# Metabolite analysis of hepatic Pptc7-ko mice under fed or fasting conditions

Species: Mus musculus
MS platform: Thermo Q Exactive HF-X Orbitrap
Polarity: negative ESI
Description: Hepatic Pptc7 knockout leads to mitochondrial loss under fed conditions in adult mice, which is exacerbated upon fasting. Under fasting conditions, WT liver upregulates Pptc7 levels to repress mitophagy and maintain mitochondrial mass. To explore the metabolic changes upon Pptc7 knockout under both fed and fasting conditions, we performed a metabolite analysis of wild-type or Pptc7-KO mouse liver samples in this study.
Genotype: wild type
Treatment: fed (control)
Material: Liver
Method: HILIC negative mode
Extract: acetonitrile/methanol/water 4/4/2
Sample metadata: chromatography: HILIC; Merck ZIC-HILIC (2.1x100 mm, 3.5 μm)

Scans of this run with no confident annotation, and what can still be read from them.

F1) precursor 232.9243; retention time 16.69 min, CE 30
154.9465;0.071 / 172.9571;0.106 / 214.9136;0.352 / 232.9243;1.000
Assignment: Reads as inorganic or metal-containing ion. Estimated probability 0.80.

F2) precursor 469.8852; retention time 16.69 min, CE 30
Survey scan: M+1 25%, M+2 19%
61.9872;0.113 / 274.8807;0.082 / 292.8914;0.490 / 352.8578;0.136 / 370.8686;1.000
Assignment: Reads as inorganic or metal-containing ion. Estimated probability 0.80.

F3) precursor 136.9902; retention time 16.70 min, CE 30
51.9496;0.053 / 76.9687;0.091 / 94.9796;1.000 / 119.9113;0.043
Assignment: Reads as inorganic or metal-containing ion. A better scan would help confirm this. Estimated probability 0.70.

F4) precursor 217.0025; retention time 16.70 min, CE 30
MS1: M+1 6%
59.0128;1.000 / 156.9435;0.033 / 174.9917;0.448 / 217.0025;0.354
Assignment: Losses from the precursor: C2H2O to 174.9917. Candidate ion formulas, none certain: C4H11O6P2- (score 0.12, explains 81%).

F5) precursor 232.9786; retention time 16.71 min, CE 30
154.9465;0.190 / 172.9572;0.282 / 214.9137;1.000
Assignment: Reads as inorganic or metal-containing ion. Estimated probability 0.80. The spectrum may be mixed.

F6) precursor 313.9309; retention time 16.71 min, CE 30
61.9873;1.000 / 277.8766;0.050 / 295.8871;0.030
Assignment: Reads as inorganic or metal-containing ion. Estimated probability 0.80.

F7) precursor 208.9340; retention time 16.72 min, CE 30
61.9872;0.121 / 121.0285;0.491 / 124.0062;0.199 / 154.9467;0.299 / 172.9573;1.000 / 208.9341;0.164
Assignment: Reads as metal adduct ion. Estimated probability 0.69.

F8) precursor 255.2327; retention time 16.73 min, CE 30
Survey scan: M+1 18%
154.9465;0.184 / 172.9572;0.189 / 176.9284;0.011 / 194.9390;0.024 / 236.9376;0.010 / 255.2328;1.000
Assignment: Tentative composition C16H31O2-.

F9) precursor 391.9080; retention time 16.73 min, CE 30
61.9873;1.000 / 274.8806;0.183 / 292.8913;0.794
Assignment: Reads as inorganic or metal-containing ion. Estimated probability 0.80.

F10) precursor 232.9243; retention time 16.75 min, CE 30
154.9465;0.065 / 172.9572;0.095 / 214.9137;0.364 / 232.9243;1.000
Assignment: Reads as inorganic or metal-containing ion. Estimated probability 0.80.

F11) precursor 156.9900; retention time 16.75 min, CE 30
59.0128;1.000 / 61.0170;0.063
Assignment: Losses from the precursor: H3PO4 to 59.0128. The spectrum may be mixed.

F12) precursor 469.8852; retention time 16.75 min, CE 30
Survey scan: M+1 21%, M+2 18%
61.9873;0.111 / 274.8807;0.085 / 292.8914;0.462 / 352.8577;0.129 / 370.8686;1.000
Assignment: Reads as inorganic or metal-containing ion. Estimated probability 0.80.

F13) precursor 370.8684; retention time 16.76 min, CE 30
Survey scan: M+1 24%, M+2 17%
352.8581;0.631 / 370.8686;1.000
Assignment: Reads as inorganic or metal-containing ion. Estimated probability 0.80.

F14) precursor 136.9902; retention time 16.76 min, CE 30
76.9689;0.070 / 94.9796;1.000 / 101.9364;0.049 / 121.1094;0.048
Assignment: Tentative composition C3H5O4S-. Estimated probability 0.63.
Assigned peaks: 76.9689: CHO2S-; 94.9796: CH3O3S-

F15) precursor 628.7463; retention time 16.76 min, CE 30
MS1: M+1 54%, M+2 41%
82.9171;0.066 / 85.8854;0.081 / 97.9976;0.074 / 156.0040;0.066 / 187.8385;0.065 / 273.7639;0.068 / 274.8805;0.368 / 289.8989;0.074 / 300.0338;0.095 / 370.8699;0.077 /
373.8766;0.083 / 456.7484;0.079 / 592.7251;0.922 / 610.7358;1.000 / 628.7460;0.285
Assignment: Reads as inorganic or metal-containing ion. Estimated probability 0.80.
